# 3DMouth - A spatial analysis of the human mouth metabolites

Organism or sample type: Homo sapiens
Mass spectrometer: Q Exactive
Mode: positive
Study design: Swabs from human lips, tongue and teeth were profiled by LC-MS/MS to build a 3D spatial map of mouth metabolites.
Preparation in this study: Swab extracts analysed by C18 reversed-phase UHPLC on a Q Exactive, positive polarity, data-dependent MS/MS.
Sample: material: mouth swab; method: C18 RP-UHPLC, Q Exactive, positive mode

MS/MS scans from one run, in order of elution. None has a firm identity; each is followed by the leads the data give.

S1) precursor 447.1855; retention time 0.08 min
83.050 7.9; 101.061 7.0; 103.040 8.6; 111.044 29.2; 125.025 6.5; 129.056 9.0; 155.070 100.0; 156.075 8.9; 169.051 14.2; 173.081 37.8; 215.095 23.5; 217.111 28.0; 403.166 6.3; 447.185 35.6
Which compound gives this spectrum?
Not annotated.

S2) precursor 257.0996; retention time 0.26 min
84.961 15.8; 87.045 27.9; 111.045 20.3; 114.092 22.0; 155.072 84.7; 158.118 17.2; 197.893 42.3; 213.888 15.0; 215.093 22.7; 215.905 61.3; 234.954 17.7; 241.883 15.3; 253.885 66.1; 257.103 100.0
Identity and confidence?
The ion is C10H18NaO6+. Another ion of the same compound would help confirm this. Much of the strong signal is not assigned to this ion.

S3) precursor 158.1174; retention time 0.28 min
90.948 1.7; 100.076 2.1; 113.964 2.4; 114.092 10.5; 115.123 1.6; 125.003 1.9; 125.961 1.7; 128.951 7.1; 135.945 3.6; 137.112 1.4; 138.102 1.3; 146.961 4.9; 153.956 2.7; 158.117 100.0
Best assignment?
The ion is C8H16NO2+. A better scan would help confirm this.

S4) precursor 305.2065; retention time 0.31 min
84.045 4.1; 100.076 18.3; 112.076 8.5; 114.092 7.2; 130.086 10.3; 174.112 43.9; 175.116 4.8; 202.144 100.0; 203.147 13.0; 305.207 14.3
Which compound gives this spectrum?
Tentative formulas, best first: C14H29N2O5+ (79% of fragment height). Top candidate: [M+H]+ of C14H28N2O5. If C14H29N2O5+: peaks explained: 202.144 C10H20NO3+, 174.112 C8H16NO3+, 130.086 C6H12NO2+, 114.092 C6H12NO+, 112.076 C6H10NO+, 100.076 C5H10NO+, 84.045 C4H6NO+.

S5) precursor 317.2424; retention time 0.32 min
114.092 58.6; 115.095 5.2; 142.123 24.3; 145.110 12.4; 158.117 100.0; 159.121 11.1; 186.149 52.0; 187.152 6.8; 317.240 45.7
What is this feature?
Tentative formulas, best first: C16H33N2O4+ (80% of fragment height). Top candidate: [M+H]+ of C16H32N2O4. If C16H33N2O4+: main product ions: 186.149 C10H20NO2+, 158.117 C8H16NO2+, 142.123 C8H16NO+, 114.092 C6H12NO+.

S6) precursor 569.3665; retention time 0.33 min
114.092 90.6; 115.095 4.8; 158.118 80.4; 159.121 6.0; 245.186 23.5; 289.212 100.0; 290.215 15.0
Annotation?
No confident match or formula.

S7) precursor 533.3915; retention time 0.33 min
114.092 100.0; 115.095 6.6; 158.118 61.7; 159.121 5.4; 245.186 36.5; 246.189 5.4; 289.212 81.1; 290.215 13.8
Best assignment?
Tentative formulas, best first: C31H53N2O5+ (83% of fragment height).

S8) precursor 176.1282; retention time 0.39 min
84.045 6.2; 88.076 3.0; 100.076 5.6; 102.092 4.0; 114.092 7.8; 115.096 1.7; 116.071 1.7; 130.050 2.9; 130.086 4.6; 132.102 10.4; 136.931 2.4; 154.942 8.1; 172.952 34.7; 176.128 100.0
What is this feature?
Ion C8H18NO3+, likely [M+H]+ of C8H17NO3; structure open.

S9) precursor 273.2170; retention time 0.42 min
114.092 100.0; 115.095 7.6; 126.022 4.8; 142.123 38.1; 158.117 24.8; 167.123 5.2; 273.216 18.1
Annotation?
Tentative formulas, best first: C14H29N2O3+ (75% of fragment height). Top candidate: [M+H]+ of C14H28N2O3. If C14H29N2O3+: fragments: 158.117 C8H16NO2+, 142.123 C8H16NO+, 114.092 C6H12NO+.

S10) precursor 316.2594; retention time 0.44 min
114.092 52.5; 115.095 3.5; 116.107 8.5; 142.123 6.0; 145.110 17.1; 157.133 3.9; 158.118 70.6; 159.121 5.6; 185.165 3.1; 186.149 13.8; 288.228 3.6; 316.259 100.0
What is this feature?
Tentative formulas, best first: C16H34N3O3+ (88% of fragment height).

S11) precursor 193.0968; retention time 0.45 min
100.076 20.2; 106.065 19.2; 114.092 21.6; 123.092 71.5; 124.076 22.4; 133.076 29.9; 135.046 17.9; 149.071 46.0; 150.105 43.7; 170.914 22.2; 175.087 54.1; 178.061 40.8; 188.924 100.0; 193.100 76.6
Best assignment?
Ion C10H13N2O2+, likely [M+H]+ of C10H12N2O2; structure open. Confidence 0.88.
Assigned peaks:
100.076 = C5H10NO+
106.065 = C7H8N+
123.092 = C7H11N2+
124.076 = C7H10NO+
133.076 = C8H9N2+
135.046 = C8H7O2+
149.071 = C8H9N2O+
175.087 = C10H11N2O+

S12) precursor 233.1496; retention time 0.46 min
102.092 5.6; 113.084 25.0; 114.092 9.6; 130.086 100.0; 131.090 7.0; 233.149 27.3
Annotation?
Ion C10H21N2O4+, likely [M+H]+ of C10H20N2O4; structure open. Confidence 0.88.
Assigned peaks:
102.092 = C5H12NO+
114.092 = C6H12NO+
130.086 = C6H12NO2+
233.149 = C10H21N2O4+ (precursor)
Ranked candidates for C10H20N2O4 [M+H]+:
[O-][N+]1(CC[N+]2([O-])CCOCC2)CCOCC1 (in silico), p=0.12
not listed, p=0.88

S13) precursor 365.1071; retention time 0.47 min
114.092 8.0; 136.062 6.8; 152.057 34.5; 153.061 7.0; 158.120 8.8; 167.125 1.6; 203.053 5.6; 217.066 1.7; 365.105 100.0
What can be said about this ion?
The ion is C12H22NaO11+. A better scan would help confirm this.

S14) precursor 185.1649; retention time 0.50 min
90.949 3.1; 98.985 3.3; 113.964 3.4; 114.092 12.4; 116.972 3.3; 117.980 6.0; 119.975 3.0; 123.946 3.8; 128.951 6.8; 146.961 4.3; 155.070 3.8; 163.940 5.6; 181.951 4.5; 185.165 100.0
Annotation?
Best ion formula, uncertain: C10H21N2O+.

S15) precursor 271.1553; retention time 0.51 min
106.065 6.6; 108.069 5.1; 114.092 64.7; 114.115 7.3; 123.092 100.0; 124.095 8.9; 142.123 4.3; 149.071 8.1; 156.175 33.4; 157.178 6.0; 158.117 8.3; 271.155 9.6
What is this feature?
Best ion formula, uncertain: C15H19N4O+. Confidence 0.70.
Assigned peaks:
106.065 = C7H8N+
114.092 = C6H12NO+
123.092 = C7H11N2+
149.071 = C8H9N2O+
271.155 = C15H19N4O+ (precursor)
Ranked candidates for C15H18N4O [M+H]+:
1,3-bis(5-amino-2-methylphenyl)urea, Cc1ccc(N)cc1NC(=O)Nc1cc(N)ccc1C, p=0.45
1,3-bis(3-amino-4-methylphenyl)urea, Cc1ccc(NC(=O)Nc2ccc(C)c(N)c2)cc1N, p=0.05
1,3-bis(3-amino-2-methylphenyl)urea, Cc1c(N)cccc1NC(=O)Nc1cccc(N)c1C, p=0.03
not listed, p=0.47

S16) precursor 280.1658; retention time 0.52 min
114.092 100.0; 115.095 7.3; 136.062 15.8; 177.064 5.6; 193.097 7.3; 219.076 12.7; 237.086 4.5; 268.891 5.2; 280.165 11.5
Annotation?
Ion C14H22N3O3+, likely [M+H]+ of C14H21N3O3; structure open. Confidence 0.87.
Assigned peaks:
114.092 = C6H12NO+
193.097 = C10H13N2O2+
280.165 = C14H22N3O3+ (precursor)

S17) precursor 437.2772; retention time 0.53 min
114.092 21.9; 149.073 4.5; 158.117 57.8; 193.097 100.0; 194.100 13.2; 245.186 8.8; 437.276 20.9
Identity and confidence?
Best ion formula, uncertain: C22H37N4O5+. Confidence 0.61.
Assigned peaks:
114.092 = C6H12NO+
149.073 = C8H9N2O+
158.117 = C8H16NO2+
193.097 = C10H13N2O2+
245.186 = C12H25N2O3+
437.276 = C22H37N4O5+ (precursor)

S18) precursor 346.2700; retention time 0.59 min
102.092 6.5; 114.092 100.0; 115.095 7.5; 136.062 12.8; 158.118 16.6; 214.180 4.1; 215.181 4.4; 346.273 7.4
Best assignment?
Best ion formula, uncertain: C22H36NO2+. Confidence 0.74.
Assigned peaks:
102.092 = C5H12NO+
114.092 = C6H12NO+
158.118 = C8H16NO2+
214.180 = C12H24NO2+
215.181 = C16H23+
346.273 = C22H36NO2+ (precursor)

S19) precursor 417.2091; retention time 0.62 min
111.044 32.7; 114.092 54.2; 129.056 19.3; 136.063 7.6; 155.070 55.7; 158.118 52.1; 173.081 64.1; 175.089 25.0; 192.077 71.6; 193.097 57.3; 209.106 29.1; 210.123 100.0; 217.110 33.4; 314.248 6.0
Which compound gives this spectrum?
Best ion formula, uncertain: C20H33O9+. A better scan would help confirm this. Confidence 0.88.
Assigned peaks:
111.044 = C6H7O2+
129.056 = C6H9O3+

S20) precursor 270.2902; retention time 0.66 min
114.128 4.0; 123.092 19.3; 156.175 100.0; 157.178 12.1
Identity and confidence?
Best ion formula, uncertain: C16H36N3+. Confidence 0.61.
Assigned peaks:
114.128 = C7H16N+
156.175 = C10H22N+

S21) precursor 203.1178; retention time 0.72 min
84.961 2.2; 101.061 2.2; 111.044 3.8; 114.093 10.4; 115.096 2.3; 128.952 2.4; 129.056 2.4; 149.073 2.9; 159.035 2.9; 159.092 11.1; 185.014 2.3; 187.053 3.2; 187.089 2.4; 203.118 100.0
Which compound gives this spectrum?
Best ion formula, uncertain: C12H15N2O+.

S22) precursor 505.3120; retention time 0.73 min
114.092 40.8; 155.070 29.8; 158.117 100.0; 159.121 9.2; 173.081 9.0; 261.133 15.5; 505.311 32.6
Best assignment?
Best ion formula, uncertain: C24H45N2O9+. Confidence 0.50.
Assigned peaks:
114.092 = C6H12NO+
158.117 = C8H16NO2+
261.133 = C12H21O6+
505.311 = C24H45N2O9+ (precursor)

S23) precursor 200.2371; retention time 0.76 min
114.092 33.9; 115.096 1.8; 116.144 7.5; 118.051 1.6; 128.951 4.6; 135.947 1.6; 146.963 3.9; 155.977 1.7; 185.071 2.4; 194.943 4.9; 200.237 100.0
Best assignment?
Best ion formula, uncertain: C13H30N+.

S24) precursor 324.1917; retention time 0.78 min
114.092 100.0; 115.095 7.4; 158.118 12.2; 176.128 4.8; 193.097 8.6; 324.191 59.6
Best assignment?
Ion C16H26N3O4+, likely [M+H]+ of C16H25N3O4; structure open. Confidence 0.89.
Assigned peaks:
114.092 = C6H12NO+
158.118 = C8H16NO2+
176.128 = C8H18NO3+
193.097 = C10H13N2O2+
324.191 = C16H26N3O4+ (precursor)

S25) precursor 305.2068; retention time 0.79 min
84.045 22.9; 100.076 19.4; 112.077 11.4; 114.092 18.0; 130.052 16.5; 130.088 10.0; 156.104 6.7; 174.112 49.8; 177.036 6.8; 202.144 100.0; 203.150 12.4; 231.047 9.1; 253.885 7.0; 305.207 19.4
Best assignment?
Tentative formulas, best first: C14H29N2O5+ (78% of fragment height). Low-mass fragments fit 156.104 C8H14NO2+.

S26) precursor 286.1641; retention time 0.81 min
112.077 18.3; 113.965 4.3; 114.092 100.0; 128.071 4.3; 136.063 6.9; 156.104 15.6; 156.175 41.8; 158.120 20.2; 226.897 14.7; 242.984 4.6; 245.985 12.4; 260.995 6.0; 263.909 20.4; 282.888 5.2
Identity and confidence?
Tentative formulas, best first: C14H24NO5+ (47% of fragment height). Low-mass fragments fit 158.120 C8H16NO2+, 156.175 C10H22N+.

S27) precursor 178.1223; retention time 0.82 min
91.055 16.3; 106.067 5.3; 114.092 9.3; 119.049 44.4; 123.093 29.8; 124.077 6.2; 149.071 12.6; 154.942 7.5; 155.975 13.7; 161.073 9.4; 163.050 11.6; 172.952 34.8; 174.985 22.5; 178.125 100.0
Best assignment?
The ion is C11H16NO+.

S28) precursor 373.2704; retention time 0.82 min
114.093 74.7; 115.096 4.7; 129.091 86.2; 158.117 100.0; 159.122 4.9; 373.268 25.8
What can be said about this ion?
Tentative formulas, best first: C19H37N2O5+ (82% of fragment height). Top candidate: [M+H]+ of C19H36N2O5. If C19H37N2O5+: main product ions: 158.117 C8H16NO2+, 129.091 C7H13O2+, 114.093 C6H12NO+.

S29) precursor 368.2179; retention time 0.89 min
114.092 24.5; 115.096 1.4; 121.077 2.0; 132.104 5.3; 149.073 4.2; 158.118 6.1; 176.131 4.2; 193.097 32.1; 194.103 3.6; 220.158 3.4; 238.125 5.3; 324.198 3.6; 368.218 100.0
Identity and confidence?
Best ion formula, uncertain: C18H30N3O5+. Confidence 0.59.
Assigned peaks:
114.092 = C6H12NO+
121.077 = C7H9N2+
132.104 = C6H14NO2+
149.073 = C8H9N2O+
158.118 = C8H16NO2+
193.097 = C10H13N2O2+
238.125 = C16H16NO+
368.218 = C18H30N3O5+ (precursor)
